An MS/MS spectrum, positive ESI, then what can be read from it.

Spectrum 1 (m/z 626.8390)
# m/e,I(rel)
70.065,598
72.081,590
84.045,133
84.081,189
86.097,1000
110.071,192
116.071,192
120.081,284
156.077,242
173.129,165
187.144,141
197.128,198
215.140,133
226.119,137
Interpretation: Small ions: 120.081 C8H10N+, 116.071 C5H10NO2+, 86.097 C5H12N+, 84.081 C5H10N+, 84.045 C4H6NO+, 72.081 C4H10N+, 70.065 C4H8N+. Often a marker: 120.081 (phenylalanine immonium), 86.097 (leucine or isoleucine immonium), 84.081 (lysine or pipecolate immonium); isomers are possible. No confident formula. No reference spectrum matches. Retention time: 2.7 min.

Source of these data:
Organism or sample type: Mus musculus
Mass spectrometer: Q Exactive
Preparation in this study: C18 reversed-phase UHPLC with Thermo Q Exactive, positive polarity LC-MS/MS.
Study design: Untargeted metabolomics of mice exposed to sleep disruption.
Treatment: sleep disruption (group not specified)
Method: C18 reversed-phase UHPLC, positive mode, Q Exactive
Strain: C57BL/6N
Title: ONR MouseStudy
